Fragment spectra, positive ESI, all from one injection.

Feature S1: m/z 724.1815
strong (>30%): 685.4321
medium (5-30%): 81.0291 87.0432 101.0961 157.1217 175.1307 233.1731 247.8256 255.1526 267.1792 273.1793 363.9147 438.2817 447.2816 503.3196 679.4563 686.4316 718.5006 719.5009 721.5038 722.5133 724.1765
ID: Fragments with one fitting formula: 157.1217 C9H17O2+, 101.0961 C6H13O+, 87.0432 C4H7O2+. RT = 649 s

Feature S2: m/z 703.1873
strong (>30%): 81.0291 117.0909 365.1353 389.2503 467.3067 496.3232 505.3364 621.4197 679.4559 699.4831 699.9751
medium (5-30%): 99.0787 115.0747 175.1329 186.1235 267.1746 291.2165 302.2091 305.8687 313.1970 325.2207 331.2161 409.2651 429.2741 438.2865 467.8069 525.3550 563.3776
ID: Fragments with one fitting formula: 117.0909 C6H13O2+, 115.0747 C6H11O2+. RT = 634 s

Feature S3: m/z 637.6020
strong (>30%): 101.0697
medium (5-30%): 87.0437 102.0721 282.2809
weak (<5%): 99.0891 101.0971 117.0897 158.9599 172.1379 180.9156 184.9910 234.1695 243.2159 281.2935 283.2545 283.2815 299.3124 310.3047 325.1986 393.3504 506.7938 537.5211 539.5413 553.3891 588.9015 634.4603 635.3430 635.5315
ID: Fragments with one fitting formula: 101.0697 C4H9N2O+, 87.0437 C4H7O2+. RT = 630 s

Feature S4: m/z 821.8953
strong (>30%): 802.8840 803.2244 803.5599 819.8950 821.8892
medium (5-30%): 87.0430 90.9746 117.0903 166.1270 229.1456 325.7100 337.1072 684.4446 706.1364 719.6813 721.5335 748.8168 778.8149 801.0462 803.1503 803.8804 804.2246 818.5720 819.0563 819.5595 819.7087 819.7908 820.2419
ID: Precursor loses H2O to 803.8804. Fragments with one fitting formula: 117.0903 C6H13O2+, 87.0430 C4H7O2+. RT = 637 s

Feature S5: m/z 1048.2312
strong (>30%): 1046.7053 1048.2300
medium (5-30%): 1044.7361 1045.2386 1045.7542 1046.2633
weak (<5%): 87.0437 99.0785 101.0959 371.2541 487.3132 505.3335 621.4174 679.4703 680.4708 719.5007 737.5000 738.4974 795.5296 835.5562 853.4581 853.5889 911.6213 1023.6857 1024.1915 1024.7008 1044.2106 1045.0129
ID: Fragments with one fitting formula: 101.0959 C6H13O+, 87.0437 C4H7O2+. RT = 635 s

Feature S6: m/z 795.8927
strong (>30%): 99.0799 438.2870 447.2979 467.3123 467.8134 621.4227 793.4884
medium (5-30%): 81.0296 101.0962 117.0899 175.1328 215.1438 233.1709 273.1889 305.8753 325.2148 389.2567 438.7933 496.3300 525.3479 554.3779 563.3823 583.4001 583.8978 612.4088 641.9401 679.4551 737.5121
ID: Fragments with one fitting formula: 101.0962 C6H13O+, 99.0799 C6H11O+. RT = 633 s

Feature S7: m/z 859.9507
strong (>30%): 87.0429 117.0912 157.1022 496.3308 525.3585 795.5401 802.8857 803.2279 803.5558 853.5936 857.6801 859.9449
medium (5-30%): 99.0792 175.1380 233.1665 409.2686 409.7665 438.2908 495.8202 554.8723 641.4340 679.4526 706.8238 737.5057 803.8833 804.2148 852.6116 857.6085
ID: Precursor loses C4H8 to 803.8833. Fragments with one fitting formula: 87.0429 C4H7O2+. RT = 637 s

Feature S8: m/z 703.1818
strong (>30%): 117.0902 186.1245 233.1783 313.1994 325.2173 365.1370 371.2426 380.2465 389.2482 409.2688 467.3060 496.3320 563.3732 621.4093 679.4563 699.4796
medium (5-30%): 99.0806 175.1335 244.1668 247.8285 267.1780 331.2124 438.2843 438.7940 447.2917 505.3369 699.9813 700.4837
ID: Fragments with one fitting formula: 117.0902 C6H13O2+, 99.0806 C6H11O+. RT = 636 s

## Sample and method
Source: Homo sapiens
Instrument: maXis
Material: feces
Dataset: Danone fermentation study
Tags: fecal, fermentation, fermented foods
